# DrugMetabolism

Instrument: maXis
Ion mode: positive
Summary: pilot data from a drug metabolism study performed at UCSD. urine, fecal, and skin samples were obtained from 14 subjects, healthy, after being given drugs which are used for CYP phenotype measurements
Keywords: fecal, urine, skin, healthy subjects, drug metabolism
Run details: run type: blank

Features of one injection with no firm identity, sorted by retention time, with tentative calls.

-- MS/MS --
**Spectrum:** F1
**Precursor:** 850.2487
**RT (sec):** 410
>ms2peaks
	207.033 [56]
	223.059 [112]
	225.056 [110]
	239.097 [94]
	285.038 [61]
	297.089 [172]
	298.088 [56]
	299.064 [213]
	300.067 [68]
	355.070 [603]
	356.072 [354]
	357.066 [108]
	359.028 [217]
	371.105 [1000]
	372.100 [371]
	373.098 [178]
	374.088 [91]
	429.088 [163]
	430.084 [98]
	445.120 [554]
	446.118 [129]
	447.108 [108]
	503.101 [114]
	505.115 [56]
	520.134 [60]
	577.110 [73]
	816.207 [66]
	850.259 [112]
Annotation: Likely siloxane background ion. A better scan would help confirm this. Confidence 0.92.

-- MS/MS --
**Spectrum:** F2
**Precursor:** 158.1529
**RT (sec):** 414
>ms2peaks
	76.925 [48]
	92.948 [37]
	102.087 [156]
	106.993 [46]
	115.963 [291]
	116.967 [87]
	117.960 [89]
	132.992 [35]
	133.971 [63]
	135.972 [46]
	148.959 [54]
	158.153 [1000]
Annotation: Likely inorganic or metal-containing ion. Confidence 0.80.

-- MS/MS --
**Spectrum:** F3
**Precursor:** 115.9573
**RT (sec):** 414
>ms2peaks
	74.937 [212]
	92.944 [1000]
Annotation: Likely inorganic or metal-containing ion. Confidence 0.80.

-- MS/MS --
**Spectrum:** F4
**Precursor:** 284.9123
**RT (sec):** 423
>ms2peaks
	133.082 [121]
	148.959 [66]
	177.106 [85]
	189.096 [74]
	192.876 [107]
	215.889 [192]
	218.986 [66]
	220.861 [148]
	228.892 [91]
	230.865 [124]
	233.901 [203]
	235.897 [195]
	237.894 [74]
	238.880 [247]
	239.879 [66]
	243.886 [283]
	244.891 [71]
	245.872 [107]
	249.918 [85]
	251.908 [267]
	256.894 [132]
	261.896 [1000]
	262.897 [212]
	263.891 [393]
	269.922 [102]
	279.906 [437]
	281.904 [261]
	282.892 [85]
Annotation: Likely inorganic or metal-containing ion. Confidence 0.80.

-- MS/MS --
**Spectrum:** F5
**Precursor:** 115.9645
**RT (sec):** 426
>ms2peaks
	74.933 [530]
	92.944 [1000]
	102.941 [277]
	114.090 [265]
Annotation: Likely inorganic or metal-containing ion. A better scan would help confirm this. Confidence 0.75.

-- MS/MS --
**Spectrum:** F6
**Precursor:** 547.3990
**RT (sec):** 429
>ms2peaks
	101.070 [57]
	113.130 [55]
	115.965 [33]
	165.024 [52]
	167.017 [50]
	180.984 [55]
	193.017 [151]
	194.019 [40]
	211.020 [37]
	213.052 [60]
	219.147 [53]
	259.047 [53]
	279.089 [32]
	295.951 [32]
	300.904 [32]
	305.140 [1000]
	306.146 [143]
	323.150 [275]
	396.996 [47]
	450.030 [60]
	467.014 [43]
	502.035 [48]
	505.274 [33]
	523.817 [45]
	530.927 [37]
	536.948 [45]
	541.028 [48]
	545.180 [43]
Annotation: Tentatively Tris(2-ethylhexyl)trimellitate, CCCCC(CC)COC(=O)c1ccc(C(=O)OCC(CC)CCCC)c(C(=O)OCC(CC)CCCC)c1 or a related isomer (C33H54O6, [M+H]+). Class: Benzene and substituted derivatives. Confidence 0.56.
Candidates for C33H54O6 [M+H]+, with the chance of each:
  Tris(2-ethylhexyl)trimellitate, CCCCC(CC)COC(=O)c1ccc(C(=O)OCC(CC)CCCC)c(C(=O)OCC(CC)CCCC)c1: 0.34
  trioctyl benzene-1,2,4-tricarboxylate, CCCCCCCCOC(=O)c1ccc(C(=O)OCCCCCCCC)c(C(=O)OCCCCCCCC)c1: 0.23
  trioctan-2-yl benzene-1,2,4-tricarboxylate, CCCCCCC(C)OC(=O)c1ccc(C(=O)OC(C)CCCCCC)c(C(=O)OC(C)CCCCCC)c1: 0.04
  CCCCCC(C)COC(=O)c1ccc(C(=O)OCCC(C)CCCC)c(C(=O)OCCCCC(C)CC)c1: 0.03
  other: 0.36
Peak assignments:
  323.150 = C17H23O6+
  305.140 = C17H21O5+
  213.052 = C13H9O3+

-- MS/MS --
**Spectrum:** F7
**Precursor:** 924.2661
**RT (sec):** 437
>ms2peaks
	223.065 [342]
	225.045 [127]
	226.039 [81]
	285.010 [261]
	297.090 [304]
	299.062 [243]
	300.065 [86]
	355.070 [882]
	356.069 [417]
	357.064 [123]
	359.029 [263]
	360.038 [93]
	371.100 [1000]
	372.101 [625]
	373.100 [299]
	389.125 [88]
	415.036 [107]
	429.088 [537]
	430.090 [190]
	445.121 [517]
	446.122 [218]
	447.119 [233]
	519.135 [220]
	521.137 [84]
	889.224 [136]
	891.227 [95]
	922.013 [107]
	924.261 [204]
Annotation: Likely siloxane background ion. Confidence 0.95.

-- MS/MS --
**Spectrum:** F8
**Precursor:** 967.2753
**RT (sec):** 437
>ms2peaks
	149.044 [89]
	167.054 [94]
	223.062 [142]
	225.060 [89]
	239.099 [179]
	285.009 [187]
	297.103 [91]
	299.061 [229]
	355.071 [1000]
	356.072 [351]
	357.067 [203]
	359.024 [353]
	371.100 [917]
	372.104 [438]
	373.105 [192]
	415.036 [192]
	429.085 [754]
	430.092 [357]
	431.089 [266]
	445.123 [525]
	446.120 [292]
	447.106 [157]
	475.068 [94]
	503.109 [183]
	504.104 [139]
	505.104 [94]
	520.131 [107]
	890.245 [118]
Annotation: Likely siloxane background ion. A better scan would help confirm this. Confidence 0.93.

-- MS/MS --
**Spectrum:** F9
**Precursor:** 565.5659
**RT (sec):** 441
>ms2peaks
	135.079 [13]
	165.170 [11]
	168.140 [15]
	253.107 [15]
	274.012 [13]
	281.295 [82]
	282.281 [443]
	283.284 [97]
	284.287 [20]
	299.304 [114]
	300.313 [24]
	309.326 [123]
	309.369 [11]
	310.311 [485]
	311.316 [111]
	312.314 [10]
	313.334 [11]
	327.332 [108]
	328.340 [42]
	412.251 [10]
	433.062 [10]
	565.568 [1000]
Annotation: Likely N-[2-(hexadecanoylamino)ethyl]octadecanamide, CCCCCCCCCCCCCCCCCC(=O)NCCNC(=O)CCCCCCCCCCCCCCC or a close isomer (C36H72N2O2, [M+H]+). Confidence 0.72.
Candidates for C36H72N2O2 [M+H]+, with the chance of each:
  N-[2-(hexadecanoylamino)ethyl]octadecanamide, CCCCCCCCCCCCCCCCCC(=O)NCCNC(=O)CCCCCCCCCCCCCCC: 0.72
  other: 0.28
Peak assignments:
  565.568 = precursor
  327.332 = C20H43N2O+
  310.311 = C20H40NO+
  309.326 = C20H41N2+
  299.304 = C18H39N2O+
  281.295 = C18H37N2+

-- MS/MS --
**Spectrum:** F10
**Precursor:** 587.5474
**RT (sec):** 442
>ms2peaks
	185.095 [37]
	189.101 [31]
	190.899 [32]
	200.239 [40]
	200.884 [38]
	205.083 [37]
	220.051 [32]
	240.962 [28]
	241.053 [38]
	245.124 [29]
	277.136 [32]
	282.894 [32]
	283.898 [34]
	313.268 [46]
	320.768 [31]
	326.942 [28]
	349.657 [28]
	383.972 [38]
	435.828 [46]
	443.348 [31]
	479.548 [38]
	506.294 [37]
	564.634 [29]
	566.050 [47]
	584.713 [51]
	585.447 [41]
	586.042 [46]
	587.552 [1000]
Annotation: Ion formula C36H72N2NaO2+; adduct and structure open. This ion alone may not settle the call.

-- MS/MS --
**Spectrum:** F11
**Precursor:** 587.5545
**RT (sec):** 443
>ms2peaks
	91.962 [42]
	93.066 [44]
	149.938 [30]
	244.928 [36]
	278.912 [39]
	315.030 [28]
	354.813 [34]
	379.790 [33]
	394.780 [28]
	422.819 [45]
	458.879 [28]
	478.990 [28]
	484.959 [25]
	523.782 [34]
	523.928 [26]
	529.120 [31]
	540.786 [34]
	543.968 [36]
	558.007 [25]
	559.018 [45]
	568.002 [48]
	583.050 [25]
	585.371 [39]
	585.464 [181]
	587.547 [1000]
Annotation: Ion formula C36H72N2NaO2+; adduct and structure open. This ion alone may not settle the call.

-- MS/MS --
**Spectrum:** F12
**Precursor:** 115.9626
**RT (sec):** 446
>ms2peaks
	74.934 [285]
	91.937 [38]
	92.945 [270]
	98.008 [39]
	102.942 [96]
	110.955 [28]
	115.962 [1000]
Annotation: Likely inorganic or metal-containing ion. A better scan would help confirm this. Confidence 0.73.

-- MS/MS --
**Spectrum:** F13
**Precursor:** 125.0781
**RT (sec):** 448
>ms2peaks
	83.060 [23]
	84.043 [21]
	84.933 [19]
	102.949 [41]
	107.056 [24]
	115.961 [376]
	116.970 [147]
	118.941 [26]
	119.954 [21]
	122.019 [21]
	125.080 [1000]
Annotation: Likely inorganic or metal-containing ion. Confidence 0.80.

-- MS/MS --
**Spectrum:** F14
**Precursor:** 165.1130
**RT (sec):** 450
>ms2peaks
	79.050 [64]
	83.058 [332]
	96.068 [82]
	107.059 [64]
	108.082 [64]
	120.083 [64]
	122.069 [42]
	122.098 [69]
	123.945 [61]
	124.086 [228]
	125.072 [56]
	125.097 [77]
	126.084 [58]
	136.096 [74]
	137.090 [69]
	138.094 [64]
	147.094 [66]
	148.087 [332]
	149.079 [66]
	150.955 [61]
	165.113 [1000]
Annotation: Ion formula C8H13N4+; adduct and structure open. A better scan would help confirm this.

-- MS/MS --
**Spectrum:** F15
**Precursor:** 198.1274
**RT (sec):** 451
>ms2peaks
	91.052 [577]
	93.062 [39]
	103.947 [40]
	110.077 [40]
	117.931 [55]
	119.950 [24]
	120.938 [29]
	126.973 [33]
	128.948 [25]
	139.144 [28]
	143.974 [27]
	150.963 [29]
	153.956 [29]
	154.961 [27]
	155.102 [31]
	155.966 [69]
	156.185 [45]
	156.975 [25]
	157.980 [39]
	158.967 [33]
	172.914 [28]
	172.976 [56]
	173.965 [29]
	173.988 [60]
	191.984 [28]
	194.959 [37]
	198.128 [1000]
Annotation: Best ion formula, uncertain: C14H16N+. Confidence 0.66.
Peak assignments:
  198.128 = precursor
  91.052 = C7H7+ loss of C7H9N
